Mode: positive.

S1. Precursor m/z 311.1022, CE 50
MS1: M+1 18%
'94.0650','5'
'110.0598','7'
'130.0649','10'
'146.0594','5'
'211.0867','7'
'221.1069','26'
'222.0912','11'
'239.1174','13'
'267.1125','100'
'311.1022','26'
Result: Neutral losses: CO2 to 267.1125. Likely formula C17H14N2O4 ([M+H]+, ion C17H15N2O4+). Confidence 0.73. Retention time: 5.4 min.

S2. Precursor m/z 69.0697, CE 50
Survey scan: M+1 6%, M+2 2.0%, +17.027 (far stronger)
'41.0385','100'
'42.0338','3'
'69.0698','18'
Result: Neutral losses: C2H4 to 41.0385. Composition C5H9+; not identified further. Confidence 0.92. Retention time: 5.4 min.
Possible structures for C5H10O [M+H-H2O]+ (probability): 2-methyl-3-buten-2-ol, C=CC(C)(C)O (0.16); 1-methylcyclobutan-1-ol, CC1(O)CCC1 (0.03); other (0.81)

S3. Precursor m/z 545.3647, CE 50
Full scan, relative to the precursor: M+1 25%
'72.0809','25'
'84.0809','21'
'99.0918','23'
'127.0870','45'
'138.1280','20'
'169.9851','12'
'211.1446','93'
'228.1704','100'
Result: Fragments with one fitting formula: 138.1280 C9H16N+, 99.0918 C5H11N2+, 84.0809 C5H10N+, 72.0809 C4H10N+. Retention time: 5.5 min.

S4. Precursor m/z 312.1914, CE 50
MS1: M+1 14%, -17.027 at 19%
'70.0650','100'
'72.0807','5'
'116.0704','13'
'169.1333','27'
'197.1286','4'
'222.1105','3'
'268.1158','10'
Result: Peaks explained: 169.1333 C9H17N2O+, 116.0704 C5H10NO2+, 72.0807 C4H10N+, 70.0650 C4H8N+. Tentatively Pro-Val-Pro, CC(C)C(NC(=O)C1CCCN1)C(=O)N1CCCC1C(=O)O or a related isomer (C15H25N3O4, [M+H]+). Confidence 0.64. Retention time: 5.4 min.
Possible structures for C15H25N3O4 [M+H]+ (probability): Pro-Val-Pro, CC(C)C(NC(=O)C1CCCN1)C(=O)N1CCCC1C(=O)O (0.64); Val-pro-pro, CC(C)C(N)C(=O)N1CCCC1C(=O)N1CCCC1C(=O)O (0.06); other (0.30)

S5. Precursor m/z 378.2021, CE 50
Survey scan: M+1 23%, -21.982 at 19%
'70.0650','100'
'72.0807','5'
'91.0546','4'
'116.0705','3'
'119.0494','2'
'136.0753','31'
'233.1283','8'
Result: Tentatively Pro-Tyr-Val, CC(C)C(NC(=O)C(Cc1ccc(O)cc1)NC(=O)C1CCCN1)C(=O)O or a related isomer (C19H27N3O5, [M+H]+). Confidence 0.52. Retention time: 5.4 min.
Possible structures for C19H27N3O5 [M+H]+ (probability): Pro-Tyr-Val, CC(C)C(NC(=O)C(Cc1ccc(O)cc1)NC(=O)C1CCCN1)C(=O)O (0.20); Val-Tyr-Pro, CC(C)C(N)C(=O)NC(Cc1ccc(O)cc1)C(=O)N1CCCC1C(=O)O (0.07); Tyr-Val-Pro, CC(C)C(NC(=O)C(N)Cc1ccc(O)cc1)C(=O)N1CCCC1C(=O)O (0.06); other (0.67)

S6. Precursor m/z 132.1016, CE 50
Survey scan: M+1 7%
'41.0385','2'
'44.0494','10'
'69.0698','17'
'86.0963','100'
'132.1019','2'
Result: Neutral losses: CH2O2 to 86.0963. Fragment formulas: 86.0963 C5H12N+, 69.0698 C5H9+, 44.0494 C2H6N+. Likely Leucine, CC(C)CC(N)C(=O)O or a close isomer (C6H13NO2, [M+H]+). Likely class: Carboxylic acids and derivatives. Confidence 0.78. Retention time: 5.4 min.
Possible structures for C6H13NO2 [M+H]+ (probability): Leucine, CC(C)CC(N)C(=O)O (0.41); other (0.59)

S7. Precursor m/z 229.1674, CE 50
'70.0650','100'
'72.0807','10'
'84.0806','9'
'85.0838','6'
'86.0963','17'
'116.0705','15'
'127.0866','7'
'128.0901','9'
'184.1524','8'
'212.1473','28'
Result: Fragments with one fitting formula: 127.0866 C6H11N2O+, 116.0705 C5H10NO2+, 86.0963 C5H12N+, 84.0806 C5H10N+, 72.0807 C4H10N+, 70.0650 C4H8N+. The spectrum may be mixed. Retention time: 5.4 min.

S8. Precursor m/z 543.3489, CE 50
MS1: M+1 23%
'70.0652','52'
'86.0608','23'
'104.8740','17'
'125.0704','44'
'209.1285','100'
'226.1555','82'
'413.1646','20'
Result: Fragments with one fitting formula: 125.0704 C6H9N2O+, 70.0652 C4H8N+. Retention time: 5.4 min.

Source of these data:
Source: Escherichia coli
MS platform: Thermo Orbitrap Exploris 240
Strain: clinical isolate
Time: 2 h
Dose: 4x MIC
Material: culture supernatant
Data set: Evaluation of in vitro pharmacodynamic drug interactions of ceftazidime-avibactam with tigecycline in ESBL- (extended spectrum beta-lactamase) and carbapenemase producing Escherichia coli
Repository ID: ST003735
